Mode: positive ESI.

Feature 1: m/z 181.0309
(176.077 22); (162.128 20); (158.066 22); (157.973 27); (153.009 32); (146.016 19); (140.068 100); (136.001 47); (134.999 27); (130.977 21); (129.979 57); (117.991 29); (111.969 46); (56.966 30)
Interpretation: No formula scored well. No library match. Retention 55 s.

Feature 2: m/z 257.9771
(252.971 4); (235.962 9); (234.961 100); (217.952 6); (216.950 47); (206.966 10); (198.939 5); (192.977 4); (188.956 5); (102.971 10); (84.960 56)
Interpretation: Likely inorganic or metal-containing ion. (p = 0.80). Retention 56 s.

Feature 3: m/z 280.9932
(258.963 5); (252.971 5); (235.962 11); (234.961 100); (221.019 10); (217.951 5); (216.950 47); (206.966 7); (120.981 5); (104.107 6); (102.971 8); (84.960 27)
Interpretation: Likely inorganic or metal-containing ion. (p = 0.80). Retention 56 s.

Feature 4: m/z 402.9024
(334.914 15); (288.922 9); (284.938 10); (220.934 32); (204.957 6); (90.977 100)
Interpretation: Likely inorganic or metal-containing ion. (p = 0.80). Retention 57 s.

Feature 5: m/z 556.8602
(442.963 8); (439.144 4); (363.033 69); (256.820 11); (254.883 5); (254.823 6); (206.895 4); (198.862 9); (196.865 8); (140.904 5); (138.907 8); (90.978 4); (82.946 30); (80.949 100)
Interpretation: Likely inorganic or metal-containing ion. (p = 0.80). Retention 60 s.

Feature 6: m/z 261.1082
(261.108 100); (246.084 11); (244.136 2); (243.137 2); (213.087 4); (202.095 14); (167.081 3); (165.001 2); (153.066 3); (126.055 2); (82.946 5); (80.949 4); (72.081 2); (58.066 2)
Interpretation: Tentative composition C10H17N2O6+. A better scan would help confirm this. Retention 64 s.

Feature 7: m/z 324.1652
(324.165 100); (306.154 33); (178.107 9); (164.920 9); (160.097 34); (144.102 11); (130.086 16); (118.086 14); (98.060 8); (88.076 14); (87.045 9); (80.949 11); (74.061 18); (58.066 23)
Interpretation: Neutral losses: H2O to 306.154, C6H10O4 to 178.107, C6H12O6 to 144.102. By mass alone: 118.086 C5H12NO2+, 88.076 C4H10NO+, 87.045 C4H7O2+, 74.061 C3H8NO+, 58.066 C3H8N+. No formula scored well. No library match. Retention 64 s.

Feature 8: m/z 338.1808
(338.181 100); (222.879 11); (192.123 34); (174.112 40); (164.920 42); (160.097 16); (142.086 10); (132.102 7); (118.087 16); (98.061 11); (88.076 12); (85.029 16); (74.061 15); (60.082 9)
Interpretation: Tentative composition C14H28NO8+. A better scan would help confirm this. Retention 65 s.

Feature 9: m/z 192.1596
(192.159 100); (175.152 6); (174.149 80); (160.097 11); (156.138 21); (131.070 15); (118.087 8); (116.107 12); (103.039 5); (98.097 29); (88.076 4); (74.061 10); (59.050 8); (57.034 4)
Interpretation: Likely Triisopropanolamine, CC(O)CN(CC(C)O)CC(C)O (C9H21NO3, [M+H]+). Retention 66 s.

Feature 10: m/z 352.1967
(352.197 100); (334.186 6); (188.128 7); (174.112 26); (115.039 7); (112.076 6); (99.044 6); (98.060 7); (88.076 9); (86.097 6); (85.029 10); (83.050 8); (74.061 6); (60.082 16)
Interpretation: Ion C15H30NO8+, likely [M+H]+ of C15H29NO8; structure open. A better scan would help confirm this. (p = 0.87). Retention 68 s.
Fragment ions: 352.197: C15H30NO8+ (precursor) | 115.039: C5H7O3+ | 112.076: C6H10NO+ | 99.044: C5H7O2+ | 98.060: C5H8NO+ | 88.076: C4H10NO+ | 86.097: C5H12N+ | 85.029: C4H5O2+ | 83.050: C5H7O+ | 74.061: C3H8NO+ | 60.082: C3H10N+

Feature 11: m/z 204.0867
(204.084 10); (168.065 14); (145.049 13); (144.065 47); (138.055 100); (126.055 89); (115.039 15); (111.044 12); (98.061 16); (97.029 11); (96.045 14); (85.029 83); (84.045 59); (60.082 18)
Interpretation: Tentatively N-acetylglucosamine, CC(=O)NC1C(O)OC(CO)C(O)C1O (C8H15NO6, [M+H-H2O]+). Class: Organooxygen compounds. (p = 0.56). Retention 69 s.
Fragment ions: 144.065: C6H10NO3+ (C2H4O2 lost) | 138.055: C7H8NO2+ (CH6O3 lost) | 126.055: C6H8NO2+ (C2H6O3 lost) | 115.039: C5H7O3+ (C3H7NO2 lost) | 111.044: C6H7O2+ (C2H7NO3 lost) | 98.061: C5H8NO+ | 97.029: C5H5O2+ | 96.045: C5H6NO+ | 85.029: C4H5O2+ | 84.045: C4H6NO+ | 60.082: C3H10N+
Possible structures (probability): 0.56 N-acetylglucosamine, CC(=O)NC1C(O)OC(CO)C(O)C1O as [M+H-H2O]+ | 0.09 N-Acetyl-glucopyranosylamine, CC(=O)NC1OC(CO)C(O)C(O)C1O as [M+H-H2O]+ | 0.03 CC1=NC2C(O1)OC(CO)C(O)C2O as [M+H]+ | 0.32 not listed

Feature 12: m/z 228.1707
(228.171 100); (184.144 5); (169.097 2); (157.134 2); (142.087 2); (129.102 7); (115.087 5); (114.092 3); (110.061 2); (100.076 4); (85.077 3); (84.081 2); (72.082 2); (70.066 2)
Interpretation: Tentative composition C11H22N3O2+. The call may need more than this one scan. (p = 0.70). Retention 69 s.
Fragment ions: 228.171: C11H22N3O2+ (precursor) | 157.134: C8H17N2O+ (C3H5NO lost) | 142.087: C7H12NO2+ (C4H10N2 lost) | 129.102: C6H13N2O+ (C5H9NO lost) | 115.087: C5H11N2O+ | 114.092: C6H12NO+ | 110.061: C6H8NO+ | 100.076: C5H10NO+ | 85.077: C4H9N2+ | 84.081: C5H10N+ | 72.082: C4H10N+ | 70.066: C4H8N+

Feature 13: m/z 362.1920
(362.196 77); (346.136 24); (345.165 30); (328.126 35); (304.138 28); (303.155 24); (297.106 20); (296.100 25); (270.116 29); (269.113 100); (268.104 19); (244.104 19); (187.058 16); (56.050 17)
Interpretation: Probably not a sample metabolite as such: calcium adduct ion, CaC15H34N2O3S+. (p = 0.67). Retention 70 s.

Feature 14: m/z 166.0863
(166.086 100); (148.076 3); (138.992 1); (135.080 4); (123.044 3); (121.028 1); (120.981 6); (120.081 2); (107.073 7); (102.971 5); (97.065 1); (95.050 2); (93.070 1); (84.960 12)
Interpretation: Tentative composition C9H12NO2+. Retention 71 s.

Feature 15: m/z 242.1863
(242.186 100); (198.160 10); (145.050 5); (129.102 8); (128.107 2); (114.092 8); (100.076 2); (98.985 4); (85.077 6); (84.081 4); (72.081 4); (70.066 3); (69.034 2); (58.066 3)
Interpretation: By mass alone: 85.077 C4H9N2+, 84.081 C5H10N+, 72.081 C4H10N+, 70.066 C4H8N+, 69.034 C4H5O+, 58.066 C3H8N+. No formula scored well. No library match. Retention 72 s.

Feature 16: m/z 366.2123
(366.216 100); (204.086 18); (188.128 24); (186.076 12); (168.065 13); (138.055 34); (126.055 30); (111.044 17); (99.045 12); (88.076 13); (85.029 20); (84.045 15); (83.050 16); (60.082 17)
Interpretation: Ion C16H32NO8+, likely [M+H]+ of C16H31NO8; structure open. (p = 0.70). Retention 73 s.
Fragment ions: 366.216: C16H32NO8+ (precursor) | 138.055: C7H8NO2+ | 126.055: C6H8NO2+ | 111.044: C6H7O2+ | 99.045: C5H7O2+ | 88.076: C4H10NO+ | 85.029: C4H5O2+ | 84.045: C4H6NO+ | 83.050: C5H7O+ | 60.082: C3H10N+

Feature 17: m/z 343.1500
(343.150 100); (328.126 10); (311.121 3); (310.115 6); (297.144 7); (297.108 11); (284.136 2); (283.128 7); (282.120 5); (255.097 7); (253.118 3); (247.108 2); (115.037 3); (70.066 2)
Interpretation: Neutral losses: CH2O2 to 297.144, C2H6O to 297.108, C2H4O2 to 283.128. By mass alone: 70.066 C4H8N+. No formula scored well. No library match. Retention 73 s.

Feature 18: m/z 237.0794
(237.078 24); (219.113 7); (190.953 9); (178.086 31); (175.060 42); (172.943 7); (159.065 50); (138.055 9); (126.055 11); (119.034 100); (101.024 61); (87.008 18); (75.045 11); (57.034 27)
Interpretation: By mass alone: 101.024 C4H5O3+, 87.008 C3H3O3+, 75.045 C3H7O2+, 57.034 C3H5O+. No formula scored well. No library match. Retention 73 s.

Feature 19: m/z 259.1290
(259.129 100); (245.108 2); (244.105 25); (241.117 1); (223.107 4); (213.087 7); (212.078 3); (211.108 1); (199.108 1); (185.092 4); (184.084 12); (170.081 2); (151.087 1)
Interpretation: Neutral losses: 2 H2O to 223.107, C2H6O to 213.087. No formula scored well. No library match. Retention 78 s.

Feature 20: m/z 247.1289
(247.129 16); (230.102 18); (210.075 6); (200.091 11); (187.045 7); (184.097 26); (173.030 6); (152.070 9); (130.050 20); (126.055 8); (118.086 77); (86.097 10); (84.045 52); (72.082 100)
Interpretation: Tentatively gamma-glutamylvaline, CC(C)C(NC(=O)CCC(N)C(=O)O)C(=O)O (C10H18N2O5, [M+H]+). (p = 0.67). Retention 85 s.
Fragment ions: 247.129: C10H19N2O5+ (precursor) | 130.050: C5H8NO3+ | 126.055: C6H8NO2+ | 118.086: C5H12NO2+ | 86.097: C5H12N+ | 84.045: C4H6NO+ | 72.082: C4H10N+
Possible structures for C10H18N2O5 [M+H]+ (probability): 0.67 gamma-glutamylvaline, CC(C)C(NC(=O)CCC(N)C(=O)O)C(=O)O | 0.04 2-amino-5-[[(1S)-1-carboxybutyl]amino]-5-oxopentanoic acid, CCCC(NC(=O)CCC(N)C(=O)O)C(=O)O | 0.29 not listed

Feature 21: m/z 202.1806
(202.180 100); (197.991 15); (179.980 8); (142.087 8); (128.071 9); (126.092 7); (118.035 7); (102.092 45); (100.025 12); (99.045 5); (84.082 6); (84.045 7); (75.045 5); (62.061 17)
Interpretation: Ion C11H24NO2+, likely [M+H]+ of C11H23NO2; structure open. (p = 0.84). Retention 94 s.
Fragment ions: 202.180: C11H24NO2+ (precursor) | 102.092: C5H12NO+ | 99.045: C5H7O2+ | 84.082: C5H10N+ | 84.045: C4H6NO+ | 75.045: C3H7O2+ | 62.061: C2H8NO+
Possible structures for C11H23NO2 [M+H]+ (probability): 0.11 4-Hydroxy-1-(2-hydroxyethyl)-2,2,6,6-tetramethylpiperidine, CC1(C)CC(O)CC(C)(C)N1CCO | 0.89 not listed

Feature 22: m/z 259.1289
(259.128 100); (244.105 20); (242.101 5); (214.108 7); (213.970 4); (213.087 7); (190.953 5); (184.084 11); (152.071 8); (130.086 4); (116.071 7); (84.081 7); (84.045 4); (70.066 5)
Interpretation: Neutral losses: CH3NO to 214.108, C2H6O to 213.087, C5H7NO3 to 130.086. By mass alone: 116.071 C5H10NO2+, 84.081 C5H10N+, 84.045 C4H6NO+, 70.066 C4H8N+. No formula scored well. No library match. Retention 99 s.

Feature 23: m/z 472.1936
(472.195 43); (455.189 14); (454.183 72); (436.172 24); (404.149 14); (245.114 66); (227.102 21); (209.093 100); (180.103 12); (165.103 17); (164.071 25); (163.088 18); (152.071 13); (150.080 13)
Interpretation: Tentative composition C20H30N3O10+. (p = 0.64). Retention 102 s.
Fragment ions: 472.195: C20H30N3O10+ (precursor) | 454.183: C20H28N3O9+ (H2O lost) | 404.149: C19H22N3O7+ (CH8O3 lost) | 245.114: C10H17N2O5+ | 209.093: C10H13N2O3+ | 180.103: C10H14NO2+ | 165.103: C9H13N2O+ | 164.071: C9H10NO2+ | 163.088: C9H11N2O+ | 152.071: C8H10NO2+ | 150.080: C8H10N2O+•

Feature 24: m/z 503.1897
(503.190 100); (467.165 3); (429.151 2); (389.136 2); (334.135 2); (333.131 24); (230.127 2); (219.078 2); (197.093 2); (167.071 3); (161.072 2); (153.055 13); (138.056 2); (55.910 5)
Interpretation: Candidate ion formulas, none certain: C21H31N2O12+ (score 0.60, explains 85%). Assuming C21H31N2O12+: fragment formulas: 429.151 C18H25N2O10+, 389.136 C19H21N2O7+, 333.131 C13H21N2O8+, 219.078 C11H11N2O3+, 197.093 C9H13N2O3+, 167.071 C9H11O3+, 161.072 C9H9N2O+, 153.055 C8H9O3+, 138.056 C7H8NO2+. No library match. Retention 104 s.

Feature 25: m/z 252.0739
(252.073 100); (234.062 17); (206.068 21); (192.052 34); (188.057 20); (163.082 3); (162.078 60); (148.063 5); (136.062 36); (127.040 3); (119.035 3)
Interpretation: Tentatively 2-(9H-purin-6-ylamino)butanedioic acid, O=C(O)CC(Nc1ncnc2[nH]cnc12)C(=O)O (C9H9N5O4, [M+H]+). (p = 0.69). Retention 105 s.
Fragment ions: 252.073: C9H10N5O4+ (precursor) | 206.068: C8H8N5O2+ (CH2O2 lost) | 192.052: C7H6N5O2+ (C2H4O2 lost) | 188.057: C8H6N5O+ (CH2O2 + H2O lost) | 162.078: C7H8N5+ (C2H2O4 lost) | 148.063: C6H6N5+ | 136.062: C5H6N5+ | 127.040: C6H7O3+ | 119.035: C4H7O4+
Possible structures for C9H9N5O4 [M+H]+ (probability): 0.69 2-(9H-purin-6-ylamino)butanedioic acid, O=C(O)CC(Nc1ncnc2[nH]cnc12)C(=O)O | 0.31 not listed

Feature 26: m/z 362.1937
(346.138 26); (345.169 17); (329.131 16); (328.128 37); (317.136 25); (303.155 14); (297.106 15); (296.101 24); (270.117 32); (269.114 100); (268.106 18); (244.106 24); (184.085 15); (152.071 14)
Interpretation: Probably not a sample metabolite as such: calcium adduct ion, CaC15H34N2O3S+. (p = 0.67). Retention 107 s.

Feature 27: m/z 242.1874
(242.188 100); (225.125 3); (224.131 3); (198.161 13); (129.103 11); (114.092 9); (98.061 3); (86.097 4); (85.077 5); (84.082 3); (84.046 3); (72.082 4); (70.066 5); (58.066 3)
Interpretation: Tentative composition C12H24N3O2+. The call may need more than this one scan. (p = 0.60). Retention 109 s.
Fragment ions: 242.188: C12H24N3O2+ (precursor) | 198.161: C10H20N3O+ (C2H4O lost) | 129.103: C6H13N2O+ | 114.092: C6H12NO+ | 98.061: C5H8NO+ | 86.097: C5H12N+ | 85.077: C4H9N2+ | 84.082: C5H10N+ | 84.046: C4H6NO+ | 72.082: C4H10N+ | 70.066: C4H8N+ | 58.066: C3H8N+

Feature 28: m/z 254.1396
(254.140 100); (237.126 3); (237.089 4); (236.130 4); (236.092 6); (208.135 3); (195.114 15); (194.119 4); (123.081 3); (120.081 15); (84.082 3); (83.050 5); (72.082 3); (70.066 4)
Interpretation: Ion C13H20NO4+, likely [M+H]+ of C13H19NO4; structure open. (p = 0.79). Retention 111 s.
Fragment ions: 254.140: C13H20NO4+ (precursor) | 236.130: C13H18NO3+ (H2O lost) | 208.135: C12H18NO2+ (CH2O2 lost) | 194.119: C11H16NO2+ (C2H4O2 lost) | 120.081: C8H10N+ | 84.082: C5H10N+ | 83.050: C5H7O+ | 72.082: C4H10N+ | 70.066: C4H8N+

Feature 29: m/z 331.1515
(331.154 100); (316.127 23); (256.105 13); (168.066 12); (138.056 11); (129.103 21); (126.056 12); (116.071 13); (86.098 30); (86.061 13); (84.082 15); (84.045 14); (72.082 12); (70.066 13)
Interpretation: Candidate ion formulas, none certain: C14H23N2O7+ (score 0.87, explains 91%). If right, neutral C14H22N2O7, [M+H]+. Assuming C14H23N2O7+: main product ions: 168.066 C8H10NO3+, 138.056 C7H8NO2+, 129.103 C6H13N2O+, 126.056 C6H8NO2+, 116.071 C5H10NO2+, 86.098 C5H12N+, 86.061 C4H8NO+, 84.082 C5H10N+, 84.045 C4H6NO+, 72.082 C4H10N+, 70.066 C4H8N+. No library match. Retention 113 s.

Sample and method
Listed for the study as a whole: Synechococcus, environmental samples
Mass spectrometer: Q Exactive
Sample metadata: method: Pos mode, MS2
Dataset: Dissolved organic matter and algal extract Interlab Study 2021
Keywords: Marine water, Phytoplankton
Repository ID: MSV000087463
